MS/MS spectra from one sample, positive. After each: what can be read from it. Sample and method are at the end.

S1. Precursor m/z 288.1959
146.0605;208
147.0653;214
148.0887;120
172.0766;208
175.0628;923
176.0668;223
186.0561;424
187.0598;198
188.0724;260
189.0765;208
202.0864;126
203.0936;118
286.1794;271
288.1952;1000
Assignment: Ion formula C18H26NO2+; adduct and structure open. A better scan would help confirm this. RT 8.4 min.

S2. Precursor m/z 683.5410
130.0833;61
155.0795;59
177.1098;109
182.8244;60
353.2657;1000 "C19H38NaO4+"
354.2718;239
355.2711;106
495.2658;148
496.2658;64
536.7757;65
551.3299;109
607.3914;71
608.4119;103
663.4475;68
Assignment: Ion formula C38H76NaO8+; adduct and structure open. A better scan would help confirm this. Estimated probability 0.90. RT 8.4 min.

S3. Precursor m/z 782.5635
60.9434;64
107.0497;59 "C7H7O+"
120.9668;66
125.0017;75
146.9810;121 "C2H5NaO4P+"
184.0724;1000
184.1220;69
185.0749;67
265.2606;72
357.1961;62
599.5616;65
603.5547;63
684.5610;82 "C38H80NNaO5P+ (loss of C4H2O3)"
723.4872;100
Assignment: Tentative composition C42H82NNaO8P+. Class: Glycerophospholipids. Estimated probability 0.66. RT 8.6 min.

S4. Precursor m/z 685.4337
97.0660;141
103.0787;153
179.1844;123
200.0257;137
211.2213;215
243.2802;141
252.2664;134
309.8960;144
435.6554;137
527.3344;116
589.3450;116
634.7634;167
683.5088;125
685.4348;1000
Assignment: Tentative composition C42H63NaO4P+. This ion alone may not settle the call. RT 8.6 min.

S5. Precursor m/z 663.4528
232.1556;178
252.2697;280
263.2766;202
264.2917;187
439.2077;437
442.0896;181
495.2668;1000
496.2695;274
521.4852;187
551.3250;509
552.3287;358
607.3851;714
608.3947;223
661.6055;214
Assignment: [M+H]+ of C42H63O4P; best candidate, uncertain: Tris(2,4-di-tert-butylphenyl)phosphate, CC(C)(C)c1ccc(OP(=O)(Oc2ccc(C(C)(C)C)cc2C(C)(C)C)Oc2ccc(C(C)(C)C)cc2C(C)(C)C)c(C(C)(C)C)c1. Some main peaks are unassigned, so the spectrum may be mixed. RT 8.7 min.

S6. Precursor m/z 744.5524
107.0844;94 "C8H11+"
124.9987;81 "C2H6O4P+"
135.0380;83
164.0071;152
184.0728;1000 "C5H15NO4P+"
204.0833;90
389.2398;80
577.5179;146 "C37H69O4+ (loss of C4H10NO4P)"
600.5114;191 "C35H71NO4P+ (loss of C6H8O4)"
601.5187;123 "C39H69O4+ (loss of C2H10NO4P)"
603.5301;190
605.5479;256 "C39H73O4+ (loss of C2H6NO4P)"
606.5466;129 "C38H72NO4+ (loss of C3H7O4P)"
740.5319;86
Assignment: Tentative composition C41H79NO8P+. Class: Glycerophospholipids. Estimated probability 0.76. RT 8.9 min.

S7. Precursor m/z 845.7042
60.9822;95
115.0719;84
125.0002;123 "C2H6O4P+"
181.1055;89
184.0736;1000 "C5H15NO4P+"
339.2913;97
365.2777;82
658.6026;95
661.6088;259
662.6199;100
663.6104;124
705.7382;95
807.9927;114
845.7047;191 "C48H98N2O7P+ (precursor)"
Assignment: Tentatively the lipid PC O-40:2 (C48H94NO7P, [M+NH4]+). A better scan would help confirm this. Estimated probability 0.68. RT 9.0 min.

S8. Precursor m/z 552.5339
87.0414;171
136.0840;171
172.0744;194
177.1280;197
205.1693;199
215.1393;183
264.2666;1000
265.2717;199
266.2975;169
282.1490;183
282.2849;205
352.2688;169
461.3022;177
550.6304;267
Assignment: Tentatively the lipid Cer 35:1;O2 (C35H69NO3, [M+H]+). Some main peaks are unassigned, so the spectrum may be mixed. RT 9.2 min.

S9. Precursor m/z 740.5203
120.9670;360
164.0086;1000 "C2H8NNaO4P+"
184.0727;336
558.4875;394
577.5161;625
587.4654;189
599.4949;351
601.4965;191
603.5353;456
618.5276;255
682.4778;189
697.4801;317 "C37H71NaO8P+ (loss of C2H5N)"
698.4722;212 "C36H70NNaO8P+ (loss of C3H6)"
740.5197;387 "C39H76NNaO8P+ (precursor)"
Assignment: Tentative composition C39H76NNaO8P+. Class: Glycerophospholipids. Estimated probability 0.57. RT 9.5 min.

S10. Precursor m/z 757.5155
157.1033;32
175.1493;38
184.0730;1000 "C5H15NO4P+"
185.0744;34
186.1205;81
215.1422;51 "C15H19O+"
233.1727;73
255.1570;31
264.2715;46
331.2278;31
617.5417;34
619.5549;34
755.5281;37
757.5178;62 "C40H74N2O9P+ (precursor)"
Assignment: Tentatively the lipid LPS 34:5 (C40H70NO9P, [M+NH4]+). Estimated probability 0.57. RT 9.6 min.

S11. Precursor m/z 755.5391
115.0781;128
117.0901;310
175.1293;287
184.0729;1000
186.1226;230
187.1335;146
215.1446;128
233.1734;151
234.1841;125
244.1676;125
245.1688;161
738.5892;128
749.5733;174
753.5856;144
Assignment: No annotation. RT 9.6 min.

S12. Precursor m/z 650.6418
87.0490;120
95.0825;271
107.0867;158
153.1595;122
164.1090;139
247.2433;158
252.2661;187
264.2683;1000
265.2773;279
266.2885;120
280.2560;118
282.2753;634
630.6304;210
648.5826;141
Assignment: Ion C42H84NO3+, likely [M+H]+ of C42H83NO3; structure open. Some main peaks are unassigned, so the spectrum may be mixed. RT 9.7 min.

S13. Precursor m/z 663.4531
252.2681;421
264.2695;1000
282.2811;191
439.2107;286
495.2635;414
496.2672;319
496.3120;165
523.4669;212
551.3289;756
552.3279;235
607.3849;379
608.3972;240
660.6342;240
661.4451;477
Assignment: Ion formula C42H64O4P+; adduct and structure open. A better scan would help confirm this. Some main peaks are unassigned, so the spectrum may be mixed. RT 9.9 min.

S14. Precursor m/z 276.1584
104.0497;83 "C7H6N+ (loss of C9H16O3)"
108.9149;68
115.0553;68 "C9H7+ (loss of C7H15NO3)"
128.0619;72
130.0650;70 "C9H8N+ (loss of C7H14O3)"
146.0612;203 "C9H8NO+ (loss of C7H14O2)"
147.0677;158
173.0983;79
175.0630;1000
176.0663;149
188.0731;140
202.0857;233 "C12H12NO2+ (loss of C4H10O)"
258.1475;116 "C16H20NO2+ (loss of H2O)"
274.1784;215
Assignment: Ion C16H22NO3+, likely [M+H]+ of C16H21NO3; structure open. Estimated probability 0.81. RT 10.0 min.
Possible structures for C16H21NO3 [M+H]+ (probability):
  3-hydroxy-2-(7-hydroxyheptyl)-1H-quinolin-4-one, OCCCCCCCc1nc2ccccc2c(O)c1O (in silico), p=10%
  CCCC(O)CCCc1nc2ccccc2c(O)c1O (in silico), p=4%
  other, p=86%

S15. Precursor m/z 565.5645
99.1194;77
264.2683;134 "C18H34N+"
281.2942;342 "C18H37N2+"
282.2787;864 "C18H36NO+"
283.2851;200
284.2889;79
299.3069;176 "C18H39N2O+"
300.3033;116
309.3267;217 "C20H41N2+"
310.3084;1000 "C20H40NO+"
311.3163;222
312.3177;101
327.3355;284 "C20H43N2O+"
445.2758;77
Assignment: [M+H]+ of C36H72N2O2; a weak lead is N-[2-(hexadecanoylamino)ethyl]octadecanamide, CCCCCCCCCCCCCCCCCC(=O)NCCNC(=O)CCCCCCCCCCCCCCC or something close to it. Estimated probability 0.70. RT 10.2 min.
Possible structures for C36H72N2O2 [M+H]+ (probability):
  N-[2-(hexadecanoylamino)ethyl]octadecanamide, CCCCCCCCCCCCCCCCCC(=O)NCCNC(=O)CCCCCCCCCCCCCCC, p=70%
  other, p=30%

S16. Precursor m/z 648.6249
108.0846;107
119.0873;87
124.9984;87
157.1184;86
252.2666;154 "C17H34N+"
262.2538;121 "C18H32N+"
264.2675;1000 "C18H34N+"
264.3026;82
265.2723;220
282.2776;190 "C18H36NO+"
392.3913;87 "C26H50NO+"
479.2693;88
645.6021;109
646.5892;96
Assignment: Likely the lipid Cer 42:2;O2 (C42H81NO3, [M+H]+). Estimated probability 0.74. RT 10.3 min.

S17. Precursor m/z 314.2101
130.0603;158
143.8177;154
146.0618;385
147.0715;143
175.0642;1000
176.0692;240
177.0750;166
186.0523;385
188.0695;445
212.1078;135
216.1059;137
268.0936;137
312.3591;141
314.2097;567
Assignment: Ion C20H28NO2+, likely [M+H]+ of C20H27NO2; structure open. RT 10.3 min.

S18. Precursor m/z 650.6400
109.0995;91
121.1032;104
206.0786;94
228.0184;83
238.2462;87
252.2648;160
264.2675;1000 "C18H34N+"
265.2693;273
277.1395;85
282.2806;432 "C18H36NO+"
283.3188;84
616.6290;85
630.6176;127
645.6014;85
Assignment: Tentatively the lipid Cer 42:1;O2 (C42H83NO3, [M+H]+). Estimated probability 0.57. RT 10.3 min.

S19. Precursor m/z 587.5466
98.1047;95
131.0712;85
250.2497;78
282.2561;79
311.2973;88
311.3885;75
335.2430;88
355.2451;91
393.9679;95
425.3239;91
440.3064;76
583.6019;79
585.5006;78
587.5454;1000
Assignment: Ion formula C36H72N2NaO2+; adduct and structure open. This ion alone may not settle the call. RT 10.3 min.

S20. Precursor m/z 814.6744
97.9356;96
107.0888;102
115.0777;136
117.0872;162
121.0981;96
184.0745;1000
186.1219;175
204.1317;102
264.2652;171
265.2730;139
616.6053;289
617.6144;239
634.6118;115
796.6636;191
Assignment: Mass differences fit H2O to 796.6636, C6H12O6 to 634.6118. RT 10.3 min.

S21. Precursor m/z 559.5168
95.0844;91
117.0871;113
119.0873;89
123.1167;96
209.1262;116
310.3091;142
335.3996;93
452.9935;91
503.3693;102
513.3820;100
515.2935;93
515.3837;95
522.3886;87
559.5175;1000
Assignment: Tentative composition C34H68N2NaO2+. This ion alone may not settle the call. RT 10.4 min.

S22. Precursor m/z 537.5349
222.9803;26
256.2648;30
264.2685;250 "C18H34N+"
265.2721;47
265.3161;30
281.2954;175 "C18H37N2+"
282.2801;1000 "C18H36NO+"
283.2831;195
299.3053;305 "C18H39N2O+"
300.3109;51
310.3082;40 "C20H40NO+"
499.2696;34
521.5065;25
537.5314;36 "C34H69N2O2+ (precursor)"
Assignment: Tentative composition C34H69N2O2+. Estimated probability 0.63. RT 10.5 min.
Possible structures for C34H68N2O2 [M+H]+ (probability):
  N-[2-(hexadecanoylamino)ethyl]hexadecanamide, CCCCCCCCCCCCCCCC(=O)NCCNC(=O)CCCCCCCCCCCCCCC, p=33%
  N-(2-aminoethyl)-N-hexadecanoylhexadecanamide, CCCCCCCCCCCCCCCC(=O)N(CCN)C(=O)CCCCCCCCCCCCCCC, p=4%
  other, p=63%

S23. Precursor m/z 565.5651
95.0863;200 "C7H11+"
129.9289;94
264.2683;401 "C18H34N+"
265.2667;98
281.2948;313 "C18H37N2+"
282.2789;1000 "C18H36NO+"
283.2794;271
284.2934;137 "C18H38NO+"
299.3033;383 "C18H39N2O+"
309.3226;229
310.3098;823 "C20H40NO+"
311.3169;192
327.3349;304 "C20H43N2O+"
328.3361;169
Assignment: Tentative composition C36H73N2O2+. A better scan would help confirm this. Estimated probability 0.79. RT 10.9 min.
Possible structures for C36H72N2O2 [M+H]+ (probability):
  N-[2-(hexadecanoylamino)ethyl]octadecanamide, CCCCCCCCCCCCCCCCCC(=O)NCCNC(=O)CCCCCCCCCCCCCCC, p=13%
  N-[4-(hexadecanoylamino)butyl]hexadecanamide, CCCCCCCCCCCCCCCC(=O)NCCCCNC(=O)CCCCCCCCCCCCCCC, p=13%
  other, p=74%

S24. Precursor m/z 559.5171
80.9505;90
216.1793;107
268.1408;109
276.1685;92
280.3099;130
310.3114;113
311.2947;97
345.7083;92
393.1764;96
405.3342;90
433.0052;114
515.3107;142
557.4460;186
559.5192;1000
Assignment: Tentative composition C34H68N2NaO2+. This ion alone may not settle the call. RT 11.0 min.

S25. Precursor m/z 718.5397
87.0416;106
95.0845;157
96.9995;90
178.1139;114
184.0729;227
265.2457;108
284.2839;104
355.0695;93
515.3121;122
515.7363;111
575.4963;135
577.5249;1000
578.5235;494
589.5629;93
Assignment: Ion formula C39H77NO8P+; adduct and structure open. RT 11.2 min.

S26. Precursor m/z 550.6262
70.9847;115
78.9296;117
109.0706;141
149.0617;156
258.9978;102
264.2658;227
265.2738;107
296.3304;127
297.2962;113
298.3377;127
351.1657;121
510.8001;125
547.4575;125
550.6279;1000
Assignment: Tentative composition C38H80N+. A better scan would help confirm this. Some main peaks are unassigned, so the spectrum may be mixed. RT 11.3 min.

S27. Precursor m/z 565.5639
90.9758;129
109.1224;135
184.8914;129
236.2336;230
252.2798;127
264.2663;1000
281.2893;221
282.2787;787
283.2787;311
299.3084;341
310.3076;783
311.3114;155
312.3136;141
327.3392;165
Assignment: Tentative composition C36H73N2O2+. A better scan would help confirm this. RT 11.5 min.

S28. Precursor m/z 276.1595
88.0795;116
103.0949;112
146.0613;359 "C9H8NO+ (loss of C7H14O2)"
147.0683;329
175.0623;1000
186.0563;108
188.0703;384 "C11H10NO2+ (loss of C5H12O)"
189.0790;173
202.0872;141 "C12H12NO2+ (loss of C4H10O)"
217.1034;165
218.1121;126
219.0908;120
274.1788;183
276.1583;140 "C16H22NO3+ (precursor)"
Assignment: Ion C16H22NO3+, likely [M+H]+ of C16H21NO3; structure open. Estimated probability 0.88. RT 11.9 min.

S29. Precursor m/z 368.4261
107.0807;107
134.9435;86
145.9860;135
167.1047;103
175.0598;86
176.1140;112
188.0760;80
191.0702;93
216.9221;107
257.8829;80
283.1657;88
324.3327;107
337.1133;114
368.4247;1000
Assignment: Tentative composition C25H54N+. A better scan would help confirm this. RT 12.1 min.

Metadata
Instrument: maXis
Preparation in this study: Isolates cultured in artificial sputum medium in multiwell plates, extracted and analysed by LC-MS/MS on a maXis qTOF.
This injection: run type: pooled QC
Study: CF Strains ASM Media
